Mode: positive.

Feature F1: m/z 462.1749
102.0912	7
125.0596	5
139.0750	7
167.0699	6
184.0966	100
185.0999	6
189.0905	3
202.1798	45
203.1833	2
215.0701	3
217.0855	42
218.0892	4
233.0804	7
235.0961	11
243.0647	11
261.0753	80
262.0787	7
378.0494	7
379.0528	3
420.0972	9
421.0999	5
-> Ion C23H28NO9+, likely [M+H]+ of C23H27NO9; structure open. tR 209 s.
Peaks:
- m/z 261.0753 C14H13O5+
- m/z 243.0647 C14H11O4+
- m/z 235.0961 C13H15O4+
- m/z 233.0804 C13H13O4+
- m/z 217.0855 C13H13O3+
- m/z 184.0966 C9H14NO3+
- m/z 167.0699 C9H11O3+
- m/z 139.0750 C8H11O2+
- m/z 125.0596 C7H9O2+
- m/z 102.0912 C5H12NO+

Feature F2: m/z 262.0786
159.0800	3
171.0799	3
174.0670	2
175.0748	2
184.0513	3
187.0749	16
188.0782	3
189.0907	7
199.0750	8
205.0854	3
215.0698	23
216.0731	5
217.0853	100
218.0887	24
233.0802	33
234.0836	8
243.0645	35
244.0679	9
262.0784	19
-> Ion C14H13O5+, likely [M+H]+ of C14H12O5; structure open. What was isolated is the M+1 isotope of that ion. tR 210 s.

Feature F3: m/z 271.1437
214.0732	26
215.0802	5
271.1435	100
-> Likely Quinolactacin A, CCC(C)C1N=C(O)c2c1n(C)c1ccccc1c2=O (C16H18N2O2, [M+H]+). tR 210 s.
Peaks:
- m/z 271.1435 precursor
- m/z 215.0802 C12H11N2O2+ (piece *C1N=C(O)c2c1n(C)c1ccccc1c2=O)
- m/z 214.0732 C12H10N2O2+•
Ranked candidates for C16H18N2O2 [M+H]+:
- Quinolactacin A, CCC(C)C1N=C(O)c2c1n(C)c1ccccc1c2=O: 0.89
- Quinolactacin E, CC(C)CC1NC(=O)c2c1n(C)c1ccccc1c2=O: 0.03
- none of these: 0.08

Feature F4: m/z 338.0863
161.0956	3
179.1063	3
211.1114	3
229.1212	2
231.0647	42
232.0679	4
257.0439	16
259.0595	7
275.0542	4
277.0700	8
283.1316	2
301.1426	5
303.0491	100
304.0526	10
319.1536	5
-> [M+NH4]+ of C15H12O8; a weak lead is alternarian acid, COc1cc(O)c(C(=O)O)c(-c2c(C)cc(C(=O)O)oc2=O)c1 or something close to it. tR 211 s.
Peaks:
- m/z 303.0491 C15H11O7+
- m/z 277.0700 C14H13O6+
- m/z 259.0595 C14H11O5+
- m/z 257.0439 C14H9O5+
- m/z 231.0647 C13H11O4+
Ranked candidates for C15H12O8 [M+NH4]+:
- alternarian acid, COc1cc(O)c(C(=O)O)c(-c2c(C)cc(C(=O)O)oc2=O)c1: 0.41
- COc1cc(O)cc(-c2c(C)cc(C(=O)O)oc2=O)c1C(=O)O: 0.06
- COc1cc(O)c2c(=O)oc(C(=O)O)c(C(C)=CC(=O)O)c2c1: 0.05
- COc1cc(O)c(C(=O)O)c(-c2c(C)cc(=O)oc2C(=O)O)c1: 0.03
- none of these: 0.45

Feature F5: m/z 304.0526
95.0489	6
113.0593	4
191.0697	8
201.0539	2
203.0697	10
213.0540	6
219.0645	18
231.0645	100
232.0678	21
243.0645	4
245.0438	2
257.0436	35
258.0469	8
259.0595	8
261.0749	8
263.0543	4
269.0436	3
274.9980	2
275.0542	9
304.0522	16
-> Best ion formula, uncertain: C15H11O7+. What was isolated is the M+1 isotope of that ion. tR 211 s.

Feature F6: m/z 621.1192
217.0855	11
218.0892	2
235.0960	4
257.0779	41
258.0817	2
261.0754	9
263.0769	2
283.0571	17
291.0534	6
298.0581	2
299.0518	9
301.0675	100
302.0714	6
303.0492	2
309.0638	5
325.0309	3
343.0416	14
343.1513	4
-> Best ion formula, uncertain: C29H26NaO14+. Another ion of the same compound would help confirm this. tR 211 s.
Peaks:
- m/z 343.0416 C15H12NaO8+
- m/z 301.0675 C14H14NaO6+
- m/z 299.0518 C14H12NaO6+
- m/z 283.0571 C14H12NaO5+
- m/z 261.0754 C14H13O5+
- m/z 257.0779 C13H14NaO4+
- m/z 235.0960 C13H15O4+
- m/z 217.0855 C13H13O3+

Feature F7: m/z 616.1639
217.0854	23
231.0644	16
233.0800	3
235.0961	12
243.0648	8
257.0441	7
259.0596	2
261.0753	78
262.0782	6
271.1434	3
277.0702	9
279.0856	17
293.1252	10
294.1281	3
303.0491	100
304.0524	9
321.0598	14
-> Ion C29H30NO14+, likely [M+NH4]+ of C29H26O14; structure open. A better scan would help confirm this. tR 211 s.
Peaks:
- m/z 321.0598 C15H13O8+
- m/z 303.0491 C15H11O7+
- m/z 293.1252 C15H19NO5+•
- m/z 279.0856 C14H15O6+
- m/z 277.0702 C14H13O6+
- m/z 261.0753 C14H13O5+
- m/z 257.0441 C14H9O5+
- m/z 243.0648 C14H11O4+
- m/z 235.0961 C13H15O4+
- m/z 231.0644 C13H11O4+
- m/z 217.0854 C13H13O3+

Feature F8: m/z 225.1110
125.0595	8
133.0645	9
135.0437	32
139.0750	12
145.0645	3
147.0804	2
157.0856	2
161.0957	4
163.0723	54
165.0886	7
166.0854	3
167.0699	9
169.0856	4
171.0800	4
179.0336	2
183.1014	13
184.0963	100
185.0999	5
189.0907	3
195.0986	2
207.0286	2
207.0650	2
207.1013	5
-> Ion formula C12H17O4+; adduct and structure open. A better scan would help confirm this. Much of the strong signal is not assigned to this ion. tR 212 s.

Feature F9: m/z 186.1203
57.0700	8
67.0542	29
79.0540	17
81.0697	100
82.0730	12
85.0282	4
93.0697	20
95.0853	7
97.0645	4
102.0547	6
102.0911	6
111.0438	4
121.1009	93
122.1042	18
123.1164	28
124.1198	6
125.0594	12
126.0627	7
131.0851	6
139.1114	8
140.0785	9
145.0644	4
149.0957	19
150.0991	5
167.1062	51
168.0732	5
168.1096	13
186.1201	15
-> Ion C10H17O3+, likely [M+H]+ of C10H16O3; structure open. What was isolated is the M+1 isotope of that ion. tR 213 s.

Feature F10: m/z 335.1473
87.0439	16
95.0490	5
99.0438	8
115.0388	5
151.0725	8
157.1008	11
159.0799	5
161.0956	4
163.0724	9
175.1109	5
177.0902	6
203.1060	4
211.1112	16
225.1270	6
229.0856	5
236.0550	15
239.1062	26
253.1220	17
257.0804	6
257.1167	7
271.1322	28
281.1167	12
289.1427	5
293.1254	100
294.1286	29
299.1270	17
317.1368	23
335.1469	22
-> Ion formula C18H23O6+; adduct and structure open. tR 213 s.
Peaks:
- m/z 335.1469 precursor
- m/z 317.1368 C18H21O5+
- m/z 299.1270 C18H19O4+
- m/z 289.1427 C17H21O4+
- m/z 281.1167 C18H17O3+
- m/z 271.1322 C17H19O3+
- m/z 257.1167 C16H17O3+
- m/z 257.0804 C15H13O4+
- m/z 253.1220 C17H17O2+
- m/z 239.1062 C16H15O2+
- m/z 229.0856 C14H13O3+
- m/z 225.1270 C16H17O+
- m/z 211.1112 C15H15O+
- m/z 203.1060 C13H15O2+
- m/z 177.0902 C11H13O2+
- m/z 175.1109 C12H15O+
- m/z 161.0956 C11H13O+
- m/z 159.0799 C11H11O+
- m/z 157.1008 C12H13+
- m/z 115.0388 C5H7O3+
- m/z 99.0438 C5H7O2+
- m/z 95.0490 C6H7O+
- m/z 87.0439 C4H7O2+

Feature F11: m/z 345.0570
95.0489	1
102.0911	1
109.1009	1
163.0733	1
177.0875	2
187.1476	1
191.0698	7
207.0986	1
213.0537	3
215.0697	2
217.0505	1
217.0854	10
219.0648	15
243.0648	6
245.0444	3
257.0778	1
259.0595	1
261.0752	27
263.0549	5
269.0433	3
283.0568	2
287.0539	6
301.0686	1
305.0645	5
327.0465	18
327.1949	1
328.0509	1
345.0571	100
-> Ion C15H14NaO8+, likely [M+Na]+ of C15H14O8; structure open. tR 213 s.
Peaks:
- m/z 345.0571 precursor
- m/z 327.0465 C15H12NaO7+
- m/z 305.0645 C15H13O7+
- m/z 301.0686 C14H14NaO6+
- m/z 287.0539 C15H11O6+
- m/z 283.0568 C14H12NaO5+
- m/z 269.0433 C15H9O5+
- m/z 263.0549 C13H11O6+
- m/z 261.0752 C14H13O5+
- m/z 259.0595 C14H11O5+
- m/z 245.0444 C13H9O5+
- m/z 243.0648 C14H11O4+
- m/z 219.0648 C12H11O4+
- m/z 217.0854 C13H13O3+
- m/z 215.0697 C13H11O3+
- m/z 213.0537 C13H9O3+
- m/z 191.0698 C11H11O3+
- m/z 95.0489 C6H7O+
Ranked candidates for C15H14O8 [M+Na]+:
- COc1cc(O)c(C(=O)O)c(C2=CC(=O)OC2(C)CC(=O)O)c1: 0.27
- Altenuic acid IV, COc1cc(O)c(C(=O)O)c(C(=CC(=O)O)C(C)=CC(=O)O)c1: 0.12
- COc1cc(O)c2c(c1)C(=CC(=O)O)C(C)(CC(=O)O)OC2=O: 0.03
- none of these: 0.58

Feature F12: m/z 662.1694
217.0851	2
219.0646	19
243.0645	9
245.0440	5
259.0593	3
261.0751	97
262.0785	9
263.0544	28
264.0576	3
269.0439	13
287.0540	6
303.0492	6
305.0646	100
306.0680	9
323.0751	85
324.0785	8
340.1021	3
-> Best ion formula, uncertain: C30H32NO16+. Another ion of the same compound would help confirm this. tR 213 s.
Peaks:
- m/z 323.0751 C15H15O8+
- m/z 305.0646 C15H13O7+
- m/z 303.0492 C15H11O7+
- m/z 287.0540 C15H11O6+
- m/z 269.0439 C15H9O5+
- m/z 263.0544 C13H11O6+
- m/z 261.0751 C14H13O5+
- m/z 245.0440 C13H9O5+
- m/z 243.0645 C14H11O4+
- m/z 219.0646 C12H11O4+

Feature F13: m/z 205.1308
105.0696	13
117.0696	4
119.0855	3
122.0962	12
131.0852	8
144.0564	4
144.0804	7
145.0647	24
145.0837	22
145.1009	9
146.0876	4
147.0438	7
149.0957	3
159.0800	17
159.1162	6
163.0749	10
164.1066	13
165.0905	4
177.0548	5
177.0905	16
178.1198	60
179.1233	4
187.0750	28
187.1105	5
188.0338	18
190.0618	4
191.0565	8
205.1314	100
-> Best ion formula, uncertain: C10H18N2NaO+. A better scan would help confirm this. tR 214 s.

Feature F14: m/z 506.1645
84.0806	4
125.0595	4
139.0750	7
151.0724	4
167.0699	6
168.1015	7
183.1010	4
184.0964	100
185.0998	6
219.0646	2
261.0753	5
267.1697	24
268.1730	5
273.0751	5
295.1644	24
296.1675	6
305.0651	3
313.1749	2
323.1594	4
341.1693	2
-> Best ion formula, uncertain: C24H28NO11+. Another ion of the same compound would help confirm this. tR 214 s.
Peaks:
- m/z 273.0751 C15H13O5+
- m/z 261.0753 C14H13O5+
- m/z 184.0964 C9H14NO3+
- m/z 183.1010 C10H15O3+
- m/z 168.1015 C9H14NO2+
- m/z 167.0699 C9H11O3+
- m/z 139.0750 C8H11O2+
- m/z 125.0595 C7H9O2+

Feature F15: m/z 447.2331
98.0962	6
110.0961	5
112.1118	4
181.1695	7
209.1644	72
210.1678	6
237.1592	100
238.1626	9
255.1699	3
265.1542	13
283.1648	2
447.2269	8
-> Low-mass fragments fit 98.0962 C6H12N+. Ranked ion formulas (unconfirmed): C21H39N2O4S2+ (94% of fragment height). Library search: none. tR 214 s.

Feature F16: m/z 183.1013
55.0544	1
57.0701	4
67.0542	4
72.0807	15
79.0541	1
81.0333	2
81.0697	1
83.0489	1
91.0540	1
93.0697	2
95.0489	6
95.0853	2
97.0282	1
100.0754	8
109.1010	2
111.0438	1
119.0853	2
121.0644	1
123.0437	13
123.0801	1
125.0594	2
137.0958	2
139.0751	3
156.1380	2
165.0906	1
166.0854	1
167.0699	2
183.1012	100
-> Ion formula C10H15O3+; adduct and structure open. tR 214 s.
Peaks:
- m/z 183.1012 precursor
- m/z 167.0699 C9H11O3+
- m/z 165.0906 C10H13O2+
- m/z 139.0751 C8H11O2+
- m/z 137.0958 C9H13O+
- m/z 125.0594 C7H9O2+
- m/z 123.0801 C8H11O+
- m/z 123.0437 C7H7O2+
- m/z 121.0644 C8H9O+
- m/z 119.0853 C9H11+
- m/z 111.0438 C6H7O2+
- m/z 109.1010 C8H13+
- m/z 97.0282 C5H5O2+
- m/z 95.0853 C7H11+
- m/z 95.0489 C6H7O+
- m/z 93.0697 C7H9+
- m/z 91.0540 C7H7+
- m/z 83.0489 C5H7O+
- m/z 81.0697 C6H9+
- m/z 81.0333 C5H5O+
- m/z 79.0541 C6H7+
- m/z 67.0542 C5H7+
- m/z 57.0701 C4H9+
- m/z 55.0544 C4H7+

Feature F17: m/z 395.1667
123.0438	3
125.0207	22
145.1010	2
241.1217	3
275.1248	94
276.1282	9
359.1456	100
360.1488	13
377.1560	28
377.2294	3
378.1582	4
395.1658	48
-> Ion C18H28NaO8+, likely [M+Na]+ of C18H28O8; structure open. tR 216 s.
Peaks:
- m/z 395.1658 precursor
- m/z 377.1560 C18H26NaO7+
- m/z 275.1248 C14H20NaO4+
- m/z 125.0207 C4H6NaO3+

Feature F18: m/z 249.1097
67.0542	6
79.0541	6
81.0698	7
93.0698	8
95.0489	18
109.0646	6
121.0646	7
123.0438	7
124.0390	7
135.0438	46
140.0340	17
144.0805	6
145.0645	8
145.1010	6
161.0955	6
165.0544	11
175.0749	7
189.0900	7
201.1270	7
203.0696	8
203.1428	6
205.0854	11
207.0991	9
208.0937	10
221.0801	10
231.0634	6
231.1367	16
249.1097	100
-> Ion C12H18NaO4+, likely [M+Na]+ of C12H18O4; structure open. Another ion of the same compound would help confirm this. tR 216 s.
Peaks:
- m/z 249.1097 precursor
- m/z 207.0991 C10H16NaO3+
- m/z 189.0900 C12H13O2+
- m/z 175.0749 C11H11O2+
- m/z 165.0544 C9H9O3+
- m/z 161.0955 C11H13O+
- m/z 145.1010 C11H13+
- m/z 145.0645 C10H9O+
- m/z 135.0438 C8H7O2+
- m/z 123.0438 C7H7O2+
- m/z 121.0646 C8H9O+
- m/z 109.0646 C7H9O+
- m/z 95.0489 C6H7O+
- m/z 93.0698 C7H9+
- m/z 81.0698 C6H9+
- m/z 79.0541 C6H7+
- m/z 67.0542 C5H7+

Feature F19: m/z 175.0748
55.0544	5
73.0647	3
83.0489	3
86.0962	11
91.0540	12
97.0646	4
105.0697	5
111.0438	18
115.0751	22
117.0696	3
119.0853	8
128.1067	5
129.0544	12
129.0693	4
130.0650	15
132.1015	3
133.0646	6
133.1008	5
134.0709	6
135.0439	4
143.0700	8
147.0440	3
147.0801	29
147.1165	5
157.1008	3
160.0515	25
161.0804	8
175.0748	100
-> Mass differences fit CO to 147.0801, C2H4 to 147.0440, C2H2O to 133.0646, CH2O2 to 129.0693. Low-mass fragments fit 134.0709 C7H8N3+, 130.0650 C9H8N+, 129.0693 C10H9+, 128.1067 C7H14NO+, 119.0853 C9H11+, 117.0696 C9H9+, 105.0697 C8H9+, 97.0646 C6H9O+, 91.0540 C7H7+, 86.0962 C5H12N+, 83.0489 C5H7O+, 73.0647 C4H9O+, 55.0544 C4H7+. Formula: undetermined. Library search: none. tR 216 s.

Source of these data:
MS platform: Q Exactive
Preparation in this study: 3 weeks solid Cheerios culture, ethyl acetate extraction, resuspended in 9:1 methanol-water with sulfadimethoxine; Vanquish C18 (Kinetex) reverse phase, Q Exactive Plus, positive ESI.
Run type: pooled QC
Method: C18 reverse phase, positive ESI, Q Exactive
Project: Chemical and Genetic Fungal Diversity
Repository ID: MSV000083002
